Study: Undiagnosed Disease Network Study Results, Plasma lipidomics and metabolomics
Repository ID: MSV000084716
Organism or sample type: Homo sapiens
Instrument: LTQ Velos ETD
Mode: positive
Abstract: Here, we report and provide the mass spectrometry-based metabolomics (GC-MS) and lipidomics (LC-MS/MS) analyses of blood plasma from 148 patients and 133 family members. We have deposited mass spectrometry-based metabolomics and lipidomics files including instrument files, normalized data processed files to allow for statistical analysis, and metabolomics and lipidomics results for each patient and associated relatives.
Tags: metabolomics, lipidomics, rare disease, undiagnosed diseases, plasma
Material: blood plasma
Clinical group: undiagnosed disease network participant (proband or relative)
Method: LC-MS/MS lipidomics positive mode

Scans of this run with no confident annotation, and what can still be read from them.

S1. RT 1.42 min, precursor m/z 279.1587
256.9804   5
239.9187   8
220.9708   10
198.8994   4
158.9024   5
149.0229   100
Tentative composition C16H23O4+. A better scan would help confirm this. Estimated probability 0.86.
Ranked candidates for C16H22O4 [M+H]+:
Diisobutyl phthalate, CC(C)COC(=O)c1ccccc1C(=O)OCC(C)C: 21%
Octyl hydrogen phthalate, CCCCCCCCOC(=O)c1ccccc1C(=O)O: 5%
Dibutyl phthalate, CCCCOC(=O)c1ccccc1C(=O)OCCCC: 4%
not listed: 70%
Peaks:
149.0229 C8H5O3+

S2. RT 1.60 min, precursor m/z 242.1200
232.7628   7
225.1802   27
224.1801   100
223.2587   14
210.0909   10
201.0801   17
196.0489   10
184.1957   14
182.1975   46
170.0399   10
Tentative composition C12H20NO2S+. A better scan would help confirm this. Some main peaks are unassigned, so the spectrum may be mixed.

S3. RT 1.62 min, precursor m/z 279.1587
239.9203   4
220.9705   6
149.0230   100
Likely formula C16H22O4 ([M+H]+, ion C16H23O4+). A better scan would help confirm this. Estimated probability 0.73.
Ranked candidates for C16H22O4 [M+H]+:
Diisobutyl phthalate, CC(C)COC(=O)c1ccccc1C(=O)OCC(C)C: 21%
Octyl hydrogen phthalate, CCCCCCCCOC(=O)c1ccccc1C(=O)O: 5%
Dibutyl phthalate, CCCCOC(=O)c1ccccc1C(=O)OCCCC: 4%
not listed: 70%
Peaks:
149.0230 C8H5O3+

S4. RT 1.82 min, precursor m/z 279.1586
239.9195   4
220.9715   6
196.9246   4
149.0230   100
Likely formula C16H22O4 ([M+H]+, ion C16H23O4+). Class: Benzene and substituted derivatives. A better scan would help confirm this. Estimated probability 0.85.
Ranked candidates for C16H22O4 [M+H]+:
Dibutyl phthalate, CCCCOC(=O)c1ccccc1C(=O)OCCCC: 30%
MEHP, CCCCC(CC)COC(=O)c1ccccc1C(=O)O: 10%
Octyl hydrogen phthalate, CCCCCCCCOC(=O)c1ccccc1C(=O)O: 6%
Diisobutyl phthalate, CC(C)COC(=O)c1ccccc1C(=O)OCC(C)C: 6%
not listed: 48%
Peaks:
149.0230 C8H5O3+

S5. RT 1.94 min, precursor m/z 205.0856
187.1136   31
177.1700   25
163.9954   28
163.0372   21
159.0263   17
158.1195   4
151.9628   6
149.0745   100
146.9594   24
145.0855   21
Tentative composition C12H13O3+. A better scan would help confirm this. Some main peaks are unassigned, so the spectrum may be mixed.

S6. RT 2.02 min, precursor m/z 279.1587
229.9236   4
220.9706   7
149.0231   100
Likely formula C16H22O4 ([M+H]+, ion C16H23O4+). A better scan would help confirm this. Estimated probability 0.87.
Ranked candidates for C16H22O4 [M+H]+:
Diisobutyl phthalate, CC(C)COC(=O)c1ccccc1C(=O)OCC(C)C: 24%
Octyl hydrogen phthalate, CCCCCCCCOC(=O)c1ccccc1C(=O)O: 6%
Dibutyl phthalate, CCCCOC(=O)c1ccccc1C(=O)OCCCC: 6%
not listed: 64%
Peaks:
149.0231 C8H5O3+

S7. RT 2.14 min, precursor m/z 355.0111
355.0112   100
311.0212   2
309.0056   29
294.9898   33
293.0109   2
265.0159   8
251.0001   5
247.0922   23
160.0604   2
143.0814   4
Precursor loses CH2O2 to 309.0056, C2H4O2 to 294.9898. By mass alone: 143.0814 C6H11N2O2+.

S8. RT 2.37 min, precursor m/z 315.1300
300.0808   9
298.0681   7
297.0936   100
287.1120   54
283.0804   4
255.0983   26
Tentative composition C15H20N2NaO4+. This ion alone may not settle the call.

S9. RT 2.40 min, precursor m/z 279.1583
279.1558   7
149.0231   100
Likely formula C16H22O4 ([M+H]+, ion C16H23O4+). Estimated probability 0.77.
Ranked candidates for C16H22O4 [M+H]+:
Dibutyl phthalate, CCCCOC(=O)c1ccccc1C(=O)OCCCC: 29%
Diisobutyl phthalate, CC(C)COC(=O)c1ccccc1C(=O)OCC(C)C: 7%
Octyl hydrogen phthalate, CCCCCCCCOC(=O)c1ccccc1C(=O)O: 6%
not listed: 58%
Peaks:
279.1558 C16H23O4+ (precursor)
149.0231 C8H5O3+

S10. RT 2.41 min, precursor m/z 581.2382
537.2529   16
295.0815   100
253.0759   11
Tentative composition C33H33N4O6+. Class: Tetrapyrroles and derivatives. A better scan would help confirm this. Estimated probability 0.73.
Peaks:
295.0815 C15H11N4O3+

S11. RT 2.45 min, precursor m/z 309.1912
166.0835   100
Tentative composition C15H25N4O3+.

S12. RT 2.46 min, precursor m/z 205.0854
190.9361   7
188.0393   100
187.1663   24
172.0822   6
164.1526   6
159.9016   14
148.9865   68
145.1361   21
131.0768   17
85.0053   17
Tentative composition C12H13O3+. A better scan would help confirm this. Some main peaks are unassigned, so the spectrum may be mixed.

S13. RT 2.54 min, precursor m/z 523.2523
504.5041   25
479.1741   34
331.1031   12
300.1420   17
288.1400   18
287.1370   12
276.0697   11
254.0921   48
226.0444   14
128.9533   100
Tentative composition C26H36N4NaO6+. This ion alone may not settle the call.

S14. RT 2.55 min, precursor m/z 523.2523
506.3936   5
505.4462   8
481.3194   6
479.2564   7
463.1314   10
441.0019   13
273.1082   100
Likely Lacosamide, COCC(NC(C)=O)C(=O)NCc1ccccc1 (C13H18N2O3, [2M+Na]+). This ion alone may not settle the call. Estimated probability 0.76.

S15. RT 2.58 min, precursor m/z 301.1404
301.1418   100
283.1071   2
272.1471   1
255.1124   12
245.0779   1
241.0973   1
Tentative composition C16H22NaO4+. A better scan would help confirm this.

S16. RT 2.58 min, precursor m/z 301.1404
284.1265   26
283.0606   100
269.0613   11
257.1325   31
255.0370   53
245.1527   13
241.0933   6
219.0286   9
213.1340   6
Tentative composition C16H22NaO4+. A better scan would help confirm this.

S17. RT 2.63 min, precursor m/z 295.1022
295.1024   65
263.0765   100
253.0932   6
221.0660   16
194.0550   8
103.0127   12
Precursor loses CH4O to 263.0765. Ranked ion formulas (unconfirmed): C12H15N4O5+ (88% of fragment height). Top candidate: [M+H]+ of C12H14N4O5. Under C12H15N4O5+: fragments: 263.0765 C11H11N4O4+, 253.0932 C10H13N4O4+, 221.0660 C9H9N4O3+, 194.0550 C8H8N3O3+, 103.0127 C2H3N2O3+.

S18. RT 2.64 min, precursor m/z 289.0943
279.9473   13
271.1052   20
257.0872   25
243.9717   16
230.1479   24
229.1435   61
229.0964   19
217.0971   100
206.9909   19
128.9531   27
Tentative composition C13H18KN2O3+. This ion alone may not settle the call.

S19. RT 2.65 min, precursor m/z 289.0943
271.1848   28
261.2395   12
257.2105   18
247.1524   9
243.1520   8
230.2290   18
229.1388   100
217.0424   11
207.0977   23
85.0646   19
Tentative composition C13H18KN2O3+. This ion alone may not settle the call.

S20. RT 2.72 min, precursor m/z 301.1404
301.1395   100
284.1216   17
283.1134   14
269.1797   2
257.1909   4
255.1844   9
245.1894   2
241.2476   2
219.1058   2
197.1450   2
Tentative composition C16H22NaO4+. A better scan would help confirm this.

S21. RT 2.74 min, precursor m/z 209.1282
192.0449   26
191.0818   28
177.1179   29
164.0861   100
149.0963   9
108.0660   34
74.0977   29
The ion is C11H17N2O2+. A better scan would help confirm this. Some main peaks are unassigned, so the spectrum may be mixed.

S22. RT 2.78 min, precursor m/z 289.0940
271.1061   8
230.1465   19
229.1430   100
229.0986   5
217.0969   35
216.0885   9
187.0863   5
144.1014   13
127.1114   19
The ion is C13H18KN2O3+. This ion alone may not settle the call.

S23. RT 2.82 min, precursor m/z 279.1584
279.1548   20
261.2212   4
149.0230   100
[M+H]+ of C16H22O4; a weak lead is Dibutyl phthalate, CCCCOC(=O)c1ccccc1C(=O)OCCCC or something close to it. Class: Benzene and substituted derivatives. Estimated probability 0.52.
Ranked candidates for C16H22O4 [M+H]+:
Dibutyl phthalate, CCCCOC(=O)c1ccccc1C(=O)OCCCC: 52%
Diisobutyl phthalate, CC(C)COC(=O)c1ccccc1C(=O)OCC(C)C: 7%
MEHP, CCCCC(CC)COC(=O)c1ccccc1C(=O)O: 5%
not listed: 36%
Peaks:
149.0230 C8H5O3+

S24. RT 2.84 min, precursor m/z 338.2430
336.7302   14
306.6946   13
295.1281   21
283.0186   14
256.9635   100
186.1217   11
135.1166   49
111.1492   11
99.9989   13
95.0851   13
By mass alone: 135.1166 C10H15+, 95.0851 C7H11+.

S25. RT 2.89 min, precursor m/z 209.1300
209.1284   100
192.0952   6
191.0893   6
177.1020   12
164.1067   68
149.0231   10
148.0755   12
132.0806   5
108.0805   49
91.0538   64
By mass alone: 164.1067 C10H14NO+, 132.0806 C9H10N+, 108.0805 C7H10N+, 91.0538 C7H7+. Often a marker: 91.0538 (benzyl or tropylium); isomers are possible.

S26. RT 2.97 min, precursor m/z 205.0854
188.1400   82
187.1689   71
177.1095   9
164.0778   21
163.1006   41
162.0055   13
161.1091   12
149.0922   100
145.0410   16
Tentative composition C12H13O3+. A better scan would help confirm this. Some main peaks are unassigned, so the spectrum may be mixed.

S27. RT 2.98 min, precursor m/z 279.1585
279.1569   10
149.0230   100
Likely formula C16H22O4 ([M+H]+, ion C16H23O4+). Estimated probability 0.86.
Ranked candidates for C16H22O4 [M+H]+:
Dibutyl phthalate, CCCCOC(=O)c1ccccc1C(=O)OCCCC: 30%
Octyl hydrogen phthalate, CCCCCCCCOC(=O)c1ccccc1C(=O)O: 7%
Diisobutyl phthalate, CC(C)COC(=O)c1ccccc1C(=O)OCC(C)C: 6%
not listed: 57%
Peaks:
279.1569 C16H23O4+ (precursor)
149.0230 C8H5O3+

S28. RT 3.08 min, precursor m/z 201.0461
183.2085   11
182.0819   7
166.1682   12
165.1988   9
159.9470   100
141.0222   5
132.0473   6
The ion is C13H10Cl+. A better scan would help confirm this. Some main peaks are unassigned, so the spectrum may be mixed.

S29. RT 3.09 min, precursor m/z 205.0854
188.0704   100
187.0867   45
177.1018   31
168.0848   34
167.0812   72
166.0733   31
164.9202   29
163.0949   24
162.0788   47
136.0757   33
Tentative composition C12H13O3+. A better scan would help confirm this.

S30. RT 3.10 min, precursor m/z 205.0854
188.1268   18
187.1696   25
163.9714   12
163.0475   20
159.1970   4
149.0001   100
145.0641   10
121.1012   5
Tentative composition C12H13O3+. A better scan would help confirm this. Some main peaks are unassigned, so the spectrum may be mixed.
